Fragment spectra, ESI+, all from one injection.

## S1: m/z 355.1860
57.0707 100 C4H9+
86.0969 51 C5H12N+
102.0553 31 C4H8NO2+
120.0808 50 C8H10N+
172.0965 34 C8H14NO3+
210.1123 35 C11H16NO3+
211.0927 33 C6H15N2O6+
236.0913 86 C12H14NO4+
254.1016 95
271.1285 58 C12H19N2O5+ (loss of C5H8O)
Best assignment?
Best ion formula, uncertain: C17H27N2O6+. Estimated probability 0.56. RT = 4.0 min

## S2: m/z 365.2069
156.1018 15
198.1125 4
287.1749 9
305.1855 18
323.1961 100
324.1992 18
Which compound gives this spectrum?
Best ion formula, uncertain: C19H29N2O5+. RT = 4.1 min

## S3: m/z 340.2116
71.0862 15 C5H11+
99.0809 15 C6H11O+
153.0907 12 C9H13O2+
154.0496 10 C7H8NO3+
198.1122 85 C10H16NO3+
221.1171 12 C13H17O3+
224.1278 88 C12H18NO3+
225.1312 10
226.1069 28 C11H16NO4+
340.2114 100 C18H30NO5+ (precursor)
What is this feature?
Likely formula C18H29NO5 ([M+H]+, ion C18H30NO5+). Estimated probability 0.85. RT = 4.1 min

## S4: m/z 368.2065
86.0969 26 C5H12N+
120.0809 100 C8H10N+
168.1017 50 C9H14NO2+
180.1017 77 C10H14NO2+
195.1012 45 C11H15O3+
225.1231 64
226.1072 29 C11H16NO4+
236.0913 65 C12H14NO4+
268.1173 38
324.1994 56
Which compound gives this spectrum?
Best ion formula, uncertain: C19H30NO6+. Estimated probability 0.78. RT = 4.1 min

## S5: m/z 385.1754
144.0806 10 C10H10N+
146.0597 5 C9H8NO+
160.0754 6 C10H10NO+
172.0754 100 C11H10NO+
173.0791 12
174.0914 10 C11H12NO+
226.1071 13 C11H16NO4+
325.1541 13
343.1644 7
385.1748 16 C21H25N2O5+ (precursor)
Which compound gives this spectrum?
Likely formula C21H24N2O5 ([M+H]+, ion C21H25N2O5+). Estimated probability 0.74. RT = 4.1 min

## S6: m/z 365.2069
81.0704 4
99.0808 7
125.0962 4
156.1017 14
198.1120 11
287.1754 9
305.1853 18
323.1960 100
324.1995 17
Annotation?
Best ion formula, uncertain: C19H29N2O5+. RT = 4.1 min

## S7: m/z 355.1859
57.0707 100 C4H9+
86.0969 56 C5H12N+
102.0553 33 C4H8NO2+
168.1017 20 C9H14NO2+
194.0811 31 C10H12NO3+
210.1122 26 C11H16NO3+
211.0947 25
236.0914 79 C12H14NO4+
254.1018 65 C12H16NO5+
271.1284 40 C12H19N2O5+ (loss of C5H8O)
Which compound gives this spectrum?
Best ion formula, uncertain: C17H27N2O6+. Estimated probability 0.56. RT = 4.2 min

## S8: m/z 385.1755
144.0806 11 C10H10N+
146.0600 8 C9H8NO+
160.0755 8 C10H10NO+
172.0755 100 C11H10NO+
173.0789 11
174.0915 7 C11H12NO+
226.1068 11
325.1541 15
343.1646 11
385.1746 24 C21H25N2O5+ (precursor)
Annotation?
Likely formula C21H24N2O5 ([M+H]+, ion C21H25N2O5+). Estimated probability 0.74. RT = 4.2 min

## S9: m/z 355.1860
57.0707 94 C4H9+
86.0969 100 C5H12N+
102.0553 35 C4H8NO2+
168.0289 27 C7H6NO4+
168.1016 23 C9H14NO2+
194.0810 29 C10H12NO3+
210.1122 33 C11H16NO3+
236.0915 71 C12H14NO4+
254.1018 49
271.1284 44
Which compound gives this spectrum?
Best ion formula, uncertain: C17H27N2O6+. Estimated probability 0.56. RT = 4.2 min

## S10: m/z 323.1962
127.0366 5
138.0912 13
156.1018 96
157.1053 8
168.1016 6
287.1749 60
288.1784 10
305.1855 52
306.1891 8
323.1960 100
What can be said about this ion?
Best ion formula, uncertain: C17H27N2O4+. RT = 4.2 min

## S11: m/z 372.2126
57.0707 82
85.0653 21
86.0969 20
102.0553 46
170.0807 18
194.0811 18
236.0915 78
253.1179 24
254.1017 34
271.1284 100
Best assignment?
Small ions: 102.0553 C4H8NO2+, 86.0969 C5H12N+, 85.0653 C5H9O+. Possible markers: 86.0969 (leucine or isoleucine immonium). RT = 4.2 min

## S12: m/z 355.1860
57.0707 75 C4H9+
86.0969 100 C5H12N+
102.0553 32 C4H8NO2+
168.0289 25 C7H6NO4+
168.1017 22 C9H14NO2+
194.0810 18 C10H12NO3+
210.1121 27 C11H16NO3+
236.0913 49 C12H14NO4+
254.1015 31
271.1283 33
What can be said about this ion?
Best ion formula, uncertain: C17H27N2O6+. Estimated probability 0.56. RT = 4.3 min

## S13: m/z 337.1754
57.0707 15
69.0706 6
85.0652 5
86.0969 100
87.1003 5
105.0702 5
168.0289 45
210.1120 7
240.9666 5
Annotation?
Small ions: 105.0702 C8H9+, 86.0969 C5H12N+, 85.0652 C5H9O+. Possible markers: 86.0969 (leucine or isoleucine immonium). RT = 4.3 min

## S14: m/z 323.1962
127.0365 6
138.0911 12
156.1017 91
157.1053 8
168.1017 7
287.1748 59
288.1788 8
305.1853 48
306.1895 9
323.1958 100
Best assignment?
Best ion formula, uncertain: C17H27N2O4+. RT = 4.3 min

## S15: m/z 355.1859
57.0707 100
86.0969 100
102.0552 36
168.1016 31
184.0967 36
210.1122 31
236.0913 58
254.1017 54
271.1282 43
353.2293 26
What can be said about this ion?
Small ions: 102.0552 C4H8NO2+, 86.0969 C5H12N+. Possible markers: 86.0969 (leucine or isoleucine immonium). RT = 4.3 min

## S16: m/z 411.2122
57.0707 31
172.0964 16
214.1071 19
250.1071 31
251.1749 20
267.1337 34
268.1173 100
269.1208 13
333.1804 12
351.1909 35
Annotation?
Unassigned. RT = 4.4 min

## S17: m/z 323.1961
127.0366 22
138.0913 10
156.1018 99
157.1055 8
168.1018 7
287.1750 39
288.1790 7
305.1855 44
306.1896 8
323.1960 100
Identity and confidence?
Best ion formula, uncertain: C17H27N2O4+. RT = 4.4 min

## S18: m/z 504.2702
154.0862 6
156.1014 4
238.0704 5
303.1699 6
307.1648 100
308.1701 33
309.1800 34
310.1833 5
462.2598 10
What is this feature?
Best ion formula, uncertain: C26H38N3O7+. RT = 4.4 min

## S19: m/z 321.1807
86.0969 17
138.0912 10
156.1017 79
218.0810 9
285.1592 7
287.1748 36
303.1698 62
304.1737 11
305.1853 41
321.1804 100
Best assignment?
Likely formula C17H24N2O4 ([M+H]+, ion C17H25N2O4+). RT = 4.4 min

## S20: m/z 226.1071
126.0549 15 C6H8NO2+
138.0911 12 C8H12NO+ (loss of C3H4O3)
142.0497 14 C6H8NO3+ (loss of C5H8O)
153.0908 32 C9H13O2+ (loss of C2H3NO2)
154.0497 15 C7H8NO3+ (loss of C4H8O)
180.1016 18 C10H14NO2+ (loss of CH2O2)
181.0856 10 C10H13O3+ (loss of CH3NO)
184.0965 13 C9H14NO3+ (loss of C2H2O)
198.1122 72 C10H16NO3+ (loss of CO)
226.1070 100 C11H16NO4+ (precursor)
What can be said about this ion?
Likely formula C11H15NO4 ([M+H]+, ion C11H16NO4+). Estimated probability 0.82. RT = 4.4 min

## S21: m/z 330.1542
73.0291 100 C3H5O2+
86.0970 19 C5H12N+
112.0394 13 C5H6NO2+
133.1009 13 C10H13+
146.1169 11 C7H16NO2+
154.0497 91 C7H8NO3+
168.0652 12 C8H10NO3+
210.1120 21 C11H16NO3+
273.1481 14
314.1750 9
What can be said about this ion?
Best ion formula, uncertain: C15H24NO7+. Estimated probability 0.78. RT = 4.5 min

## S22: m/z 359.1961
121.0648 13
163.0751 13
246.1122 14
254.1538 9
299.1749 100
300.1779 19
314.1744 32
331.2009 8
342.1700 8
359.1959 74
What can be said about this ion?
Likely formula C20H26N2O4 ([M+H]+, ion C20H27N2O4+). RT = 4.5 min

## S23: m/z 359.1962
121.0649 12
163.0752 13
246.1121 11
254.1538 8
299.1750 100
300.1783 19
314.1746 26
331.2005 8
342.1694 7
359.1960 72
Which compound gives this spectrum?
Likely formula C20H26N2O4 ([M+H]+, ion C20H27N2O4+). RT = 4.5 min

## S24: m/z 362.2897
67.0550 31 C5H7+
71.0498 100 C4H7O+
81.0704 41 C6H9+
99.0808 25 C6H11O+
123.1171 25 C9H15+
125.0962 23 C8H13O+
155.1065 70 C9H15O2+
155.1427 67 C10H19O+
173.1171 48 C9H17O3+
277.2156 25
Which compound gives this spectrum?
A weak lead: FA 19:1;O3, C19H36O5, [M+NH4]+. Estimated probability 0.63. RT = 4.5 min

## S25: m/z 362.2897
71.0499 100 C4H7O+
81.0705 59 C6H9+
95.0860 37 C7H11+
125.0962 41 C8H13O+
149.1323 41 C11H17+
155.1065 98 C9H15O2+
155.1426 46 C10H19O+
173.1173 72 C9H17O3+
195.1376 54 C12H19O2+
277.2160 38 C18H29O2+ (loss of CH11NO3)
What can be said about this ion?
Likely formula C19H36O5 ([M+NH4]+, ion C19H40NO5+). Class: Fatty Acyls. Estimated probability 0.91. RT = 4.6 min

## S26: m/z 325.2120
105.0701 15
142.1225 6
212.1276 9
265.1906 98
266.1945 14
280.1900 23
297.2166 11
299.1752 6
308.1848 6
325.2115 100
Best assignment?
Likely formula C17H28N2O4 ([M+H]+, ion C17H29N2O4+). RT = 4.7 min

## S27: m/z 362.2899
67.0549 28 C5H7+
71.0498 78 C4H7O+
81.0705 42 C6H9+
99.0807 27 C6H11O+
125.0961 37 C8H13O+
155.1064 100 C9H15O2+
155.1428 35 C10H19O+
173.1171 68 C9H17O3+
195.1376 30 C12H19O2+
277.2154 35
Which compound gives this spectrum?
Likely formula C19H36O5 ([M+NH4]+, ion C19H40NO5+). Estimated probability 0.91. RT = 4.7 min

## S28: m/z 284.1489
87.0446 8 C4H7O2+
153.0908 22 C9H13O2+
181.0857 15 C10H13O3+
198.1122 53 C10H16NO3+ (loss of C4H6O2)
199.1153 7
212.1278 6 C11H18NO3+ (loss of C3H4O2)
222.1121 29 C12H16NO3+ (loss of C2H6O2)
240.1226 42 C12H18NO4+ (loss of C2H4O)
240.2317 58
284.1487 100 C14H22NO5+ (precursor)
Identity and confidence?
Likely formula C14H21NO5 ([M+H]+, ion C14H22NO5+). Estimated probability 0.91. RT = 4.7 min

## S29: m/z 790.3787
69.0341 7 C4H5O+
105.0702 100 C8H9+
106.0735 6
121.0649 40 C8H9O+
129.0546 6 C6H9O3+
147.0649 11 C6H11O4+
267.1228 7 C14H19O5+
What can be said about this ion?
Best ion formula, uncertain: C44H56NO12+. This ion alone may not settle the call. Estimated probability 0.72. RT = 4.8 min

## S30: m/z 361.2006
81.0705 30 C6H9+
109.1015 33 C8H13+
123.0442 100 C7H7O2+
125.0961 47 C8H13O+
155.1064 82 C9H15O2+
173.1170 44 C9H17O3+
203.1430 33 C14H19O+
297.1837 33
325.1788 39
343.1900 35
What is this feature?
Likely formula C21H28O5 ([M+H]+, ion C21H29O5+). Estimated probability 0.84. RT = 4.8 min.
Structure candidates for C21H28O5 [M+H]+, most likely first: TCA 11a, CC(=CCCC(C)C1=CCC2(C)OC3=C(CC12)C(=O)CCC3O)C(=O)O 6%; Tricycloalternarene N, CC(=CCCC(C)C1=CCC2(C)OC3=C(CC12)C(=O)C(O)CC3)C(=O)O 4%; something else 90%

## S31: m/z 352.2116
67.0549 6 C5H7+
109.1015 8 C8H13+
119.0857 16 C9H11+
137.0960 100 C9H13O+
138.0995 8
154.0497 20 C7H8NO3+
198.1122 16 C10H16NO3+
210.1123 11 C11H16NO3+
316.1907 9 C19H26NO3+ (loss of 2 H2O)
334.2008 26
Annotation?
Likely formula C19H29NO5 ([M+H]+, ion C19H30NO5+). Estimated probability 0.87. RT = 4.9 min

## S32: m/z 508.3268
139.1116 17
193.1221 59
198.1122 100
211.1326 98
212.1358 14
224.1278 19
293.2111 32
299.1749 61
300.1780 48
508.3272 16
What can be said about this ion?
Small ions: 139.1116 C9H15O+. RT = 4.9 min

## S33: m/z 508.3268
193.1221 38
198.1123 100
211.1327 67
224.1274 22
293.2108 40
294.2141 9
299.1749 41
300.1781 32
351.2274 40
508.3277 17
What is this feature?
Unknown. RT = 5.0 min

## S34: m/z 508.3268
83.0861 9 C6H11+
109.1014 14 C8H13+
139.1116 55 C9H15O+
155.1065 42 C9H15O2+
173.1172 23 C9H17O3+
193.1221 52 C12H17O2+
198.1123 66 C10H16NO3+
211.1326 100 C12H19O3+
212.1362 12
293.2108 23 C18H29O3+
Best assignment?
Best ion formula, uncertain: C28H46NO7+. Estimated probability 0.63. RT = 5.0 min

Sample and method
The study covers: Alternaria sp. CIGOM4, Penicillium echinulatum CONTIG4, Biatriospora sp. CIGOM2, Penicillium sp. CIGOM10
MS platform: Q Exactive Plus
Material: fungal solid rice culture extract
Extract: methanol-chloroform 1:1, defatted with hexane
Data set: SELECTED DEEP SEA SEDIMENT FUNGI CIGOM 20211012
Keywords: marine fungi, deep-sea sediments, metabolomics
Accession: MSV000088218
